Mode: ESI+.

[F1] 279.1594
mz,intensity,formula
109.0655,2,
109.1011,4,C8H13+
111.0442,3,
121.1008,3,
123.0812,4,
123.1173,2,
137.0963,4,
149.0238,100,C8H5O3+
157.1510,2,
191.1056,2,
206.2561,2,
209.1221,2,
219.1382,3,
221.1133,3,
243.1354,3,
260.7232,2,
261.1480,5,C16H21O3+
279.1587,27,C16H23O4+ precursor
Ion C16H23O4+, likely [M+H]+ of C16H22O4; structure open. Class: Benzene and substituted derivatives. Estimated probability 0.74. RT 9.0 min.
Possible structures for C16H22O4 [M+H]+ (probability): 30% Dibutyl phthalate, CCCCOC(=O)c1ccccc1C(=O)OCCCC; 17% MEHP, CCCCC(CC)COC(=O)c1ccccc1C(=O)O; 13% Diisobutyl phthalate, CC(C)COC(=O)c1ccccc1C(=O)OCC(C)C; 6% Octyl hydrogen phthalate, CCCCCCCCOC(=O)c1ccccc1C(=O)O; 34% not listed

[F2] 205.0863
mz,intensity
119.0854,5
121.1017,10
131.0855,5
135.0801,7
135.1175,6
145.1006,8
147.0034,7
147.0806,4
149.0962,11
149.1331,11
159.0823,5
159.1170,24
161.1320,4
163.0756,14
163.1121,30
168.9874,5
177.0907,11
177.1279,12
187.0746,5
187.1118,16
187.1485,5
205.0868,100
Tentative composition C12H13O3+. A better scan would help confirm this. RT 9.4 min.

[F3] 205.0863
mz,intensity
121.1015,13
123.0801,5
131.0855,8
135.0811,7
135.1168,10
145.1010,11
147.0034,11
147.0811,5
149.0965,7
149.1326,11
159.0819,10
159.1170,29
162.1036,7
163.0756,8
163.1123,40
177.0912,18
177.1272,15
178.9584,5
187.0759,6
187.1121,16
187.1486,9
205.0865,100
Tentative composition C12H13O3+. A better scan would help confirm this. RT 8.9 min.

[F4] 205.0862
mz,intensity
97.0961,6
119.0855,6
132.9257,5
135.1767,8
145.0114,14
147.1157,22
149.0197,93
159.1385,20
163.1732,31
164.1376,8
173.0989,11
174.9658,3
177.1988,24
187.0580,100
Tentative composition C12H13O3+. A better scan would help confirm this. Much of the strong signal is not assigned to this ion. RT 9.6 min.

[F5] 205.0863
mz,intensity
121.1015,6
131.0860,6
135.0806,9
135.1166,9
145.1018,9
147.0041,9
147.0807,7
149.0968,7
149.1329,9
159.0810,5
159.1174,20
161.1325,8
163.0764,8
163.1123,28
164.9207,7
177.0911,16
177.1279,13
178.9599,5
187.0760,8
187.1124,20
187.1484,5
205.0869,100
Tentative composition C12H13O3+. A better scan would help confirm this. RT 9.1 min.

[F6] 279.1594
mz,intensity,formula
109.0639,2,
109.1003,3,
117.9664,2,
121.1010,4,
123.0806,4,C8H11O+
125.0603,2,
137.0967,5,C9H13O+
149.0236,100,C8H5O3+
173.1329,3,
191.1058,3,
219.1395,3,
233.1162,3,
261.1110,4,
261.1461,3,
261.1875,3,
261.2223,4,
279.1578,26,C16H23O4+ precursor
Ion C16H23O4+, likely [M+H]+ of C16H22O4; structure open. Estimated probability 0.95. RT 8.5 min.
Possible structures for C16H22O4 [M+H]+ (probability): 30% Dibutyl phthalate, CCCCOC(=O)c1ccccc1C(=O)OCCCC; 7% Diisobutyl phthalate, CC(C)COC(=O)c1ccccc1C(=O)OCC(C)C; 5% MEHP, CCCCC(CC)COC(=O)c1ccccc1C(=O)O; 58% not listed

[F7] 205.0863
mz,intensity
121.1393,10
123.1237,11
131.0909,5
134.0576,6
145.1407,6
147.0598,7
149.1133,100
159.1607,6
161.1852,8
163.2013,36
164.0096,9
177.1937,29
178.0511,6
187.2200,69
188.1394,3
Tentative composition C12H13O3+. A better scan would help confirm this. Much of the strong signal is not assigned to this ion. RT 9.4 min.

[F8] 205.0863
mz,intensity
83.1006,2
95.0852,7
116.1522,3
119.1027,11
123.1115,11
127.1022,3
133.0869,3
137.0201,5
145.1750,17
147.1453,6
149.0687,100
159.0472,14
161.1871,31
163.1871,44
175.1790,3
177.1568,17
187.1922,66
Tentative composition C12H13O3+. A better scan would help confirm this. Much of the strong signal is not assigned to this ion. RT 9.0 min.

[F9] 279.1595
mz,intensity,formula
121.1015,5,C9H13+
123.0808,6,C8H11O+
137.0964,5,C9H13O+
139.1134,3,
149.0237,100,C8H5O3+
181.8607,2,
188.9848,2,
191.1072,3,
243.1384,3,
261.1116,3,
261.1492,5,C16H21O3+
263.7443,2,
279.1582,28,C16H23O4+ precursor
Ion C16H23O4+, likely [M+H]+ of C16H22O4; structure open. Class: Benzene and substituted derivatives. Estimated probability 0.75. RT 8.8 min.
Possible structures for C16H22O4 [M+H]+ (probability): 30% Dibutyl phthalate, CCCCOC(=O)c1ccccc1C(=O)OCCCC; 17% MEHP, CCCCC(CC)COC(=O)c1ccccc1C(=O)O; 13% Diisobutyl phthalate, CC(C)COC(=O)c1ccccc1C(=O)OCC(C)C; 6% Octyl hydrogen phthalate, CCCCCCCCOC(=O)c1ccccc1C(=O)O; 34% not listed

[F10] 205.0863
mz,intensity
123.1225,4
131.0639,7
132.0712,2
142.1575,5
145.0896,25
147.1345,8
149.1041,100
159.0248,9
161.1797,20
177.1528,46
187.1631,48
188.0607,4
Tentative composition C12H13O3+. A better scan would help confirm this. Much of the strong signal is not assigned to this ion. RT 9.2 min.

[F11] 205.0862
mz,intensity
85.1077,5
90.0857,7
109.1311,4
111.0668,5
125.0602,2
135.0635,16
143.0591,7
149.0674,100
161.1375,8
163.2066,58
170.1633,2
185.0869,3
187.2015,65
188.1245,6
Tentative composition C12H13O3+. A better scan would help confirm this. Much of the strong signal is not assigned to this ion. RT 8.4 min.

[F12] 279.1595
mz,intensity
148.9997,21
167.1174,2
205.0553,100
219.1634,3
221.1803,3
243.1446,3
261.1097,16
Composition C16H23O4+; not identified further. A better scan would help confirm this. Much of the strong signal is not assigned to this ion. RT 8.9 min.

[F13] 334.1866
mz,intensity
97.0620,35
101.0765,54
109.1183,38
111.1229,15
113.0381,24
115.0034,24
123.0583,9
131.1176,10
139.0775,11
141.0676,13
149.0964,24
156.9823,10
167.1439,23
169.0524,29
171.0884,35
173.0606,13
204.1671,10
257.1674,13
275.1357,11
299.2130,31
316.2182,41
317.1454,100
Small ions: 115.0034 C4H3O4+. Formula: undetermined. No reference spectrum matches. RT 8.4 min.

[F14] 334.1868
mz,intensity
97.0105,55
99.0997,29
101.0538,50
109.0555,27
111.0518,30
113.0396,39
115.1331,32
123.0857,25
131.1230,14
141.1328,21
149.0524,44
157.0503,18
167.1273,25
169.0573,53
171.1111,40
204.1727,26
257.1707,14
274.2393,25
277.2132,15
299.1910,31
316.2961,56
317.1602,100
Mass differences fit NH3 to 317.1602. Small ions: 113.0396 C9H5+. Formula: undetermined. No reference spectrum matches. RT 9.1 min.

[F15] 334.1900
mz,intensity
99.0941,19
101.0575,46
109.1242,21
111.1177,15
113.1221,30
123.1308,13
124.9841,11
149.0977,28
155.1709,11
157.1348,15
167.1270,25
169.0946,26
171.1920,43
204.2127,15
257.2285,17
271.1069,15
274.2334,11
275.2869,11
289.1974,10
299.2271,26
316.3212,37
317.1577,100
Small ions: 157.1348 C8H17N2O+, 111.1177 C8H15+. Formula: undetermined. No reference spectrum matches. RT 9.5 min.

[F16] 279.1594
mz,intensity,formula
109.1021,3,
111.0440,2,
123.0808,4,
137.0967,5,C9H13O+
139.1113,2,
149.0238,100,C8H5O3+
177.1254,2,
191.0667,2,
195.1349,2,
220.9733,2,
221.1151,3,
261.1483,5,C16H21O3+
261.2235,4,
279.1580,35,C16H23O4+ precursor
[M+H]+ of C16H22O4; a weak lead is Dibutyl phthalate, CCCCOC(=O)c1ccccc1C(=O)OCCCC or something close to it. Class: Benzene and substituted derivatives. Estimated probability 0.50. RT 9.4 min.
Possible structures for C16H22O4 [M+H]+ (probability): 50% Dibutyl phthalate, CCCCOC(=O)c1ccccc1C(=O)OCCCC; 7% Diisobutyl phthalate, CC(C)COC(=O)c1ccccc1C(=O)OCC(C)C; 5% MEHP, CCCCC(CC)COC(=O)c1ccccc1C(=O)O; 38% not listed

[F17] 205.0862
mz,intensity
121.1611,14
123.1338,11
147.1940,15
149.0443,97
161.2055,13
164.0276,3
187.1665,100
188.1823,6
Tentative composition C12H13O3+. A better scan would help confirm this. Much of the strong signal is not assigned to this ion. RT 8.6 min.

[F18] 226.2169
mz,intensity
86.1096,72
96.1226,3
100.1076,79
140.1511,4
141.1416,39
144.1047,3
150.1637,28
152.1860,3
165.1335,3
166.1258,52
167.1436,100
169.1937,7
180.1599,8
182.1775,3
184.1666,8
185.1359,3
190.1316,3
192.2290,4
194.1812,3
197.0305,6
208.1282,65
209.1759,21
Tentative composition C14H28NO+. RT 9.4 min.

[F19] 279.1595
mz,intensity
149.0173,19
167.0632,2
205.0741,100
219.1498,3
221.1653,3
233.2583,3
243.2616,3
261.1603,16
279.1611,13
Composition C16H23O4+; not identified further. A better scan would help confirm this. Much of the strong signal is not assigned to this ion. RT 8.7 min.

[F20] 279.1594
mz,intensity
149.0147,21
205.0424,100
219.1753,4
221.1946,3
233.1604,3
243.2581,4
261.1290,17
Composition C16H23O4+; not identified further. A better scan would help confirm this. Much of the strong signal is not assigned to this ion. RT 9.3 min.

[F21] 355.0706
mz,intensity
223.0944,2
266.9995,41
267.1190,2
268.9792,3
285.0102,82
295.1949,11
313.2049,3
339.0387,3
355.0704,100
Reads as siloxane background ion. Estimated probability 0.95. RT 8.6 min.

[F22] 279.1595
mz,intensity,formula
109.1016,3,
121.1003,3,
137.0965,5,C9H13O+
139.1123,2,
149.0237,100,C8H5O3+
151.1107,3,
191.1051,3,
219.1011,3,
219.1362,2,
219.1875,3,
221.1148,2,
233.1154,2,
248.8035,3,
261.1497,3,
261.2214,4,
279.1581,31,C16H23O4+ precursor
Ion C16H23O4+, likely [M+H]+ of C16H22O4; structure open. Class: Benzene and substituted derivatives. Estimated probability 0.95. RT 8.7 min.
Possible structures for C16H22O4 [M+H]+ (probability): 30% Dibutyl phthalate, CCCCOC(=O)c1ccccc1C(=O)OCCCC; 7% Diisobutyl phthalate, CC(C)COC(=O)c1ccccc1C(=O)OCC(C)C; 5% MEHP, CCCCC(CC)COC(=O)c1ccccc1C(=O)O; 58% not listed

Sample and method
MS platform: LTQ Velos ETD
Run type: blank
Method: lipidomics LC-MS/MS positive mode
Data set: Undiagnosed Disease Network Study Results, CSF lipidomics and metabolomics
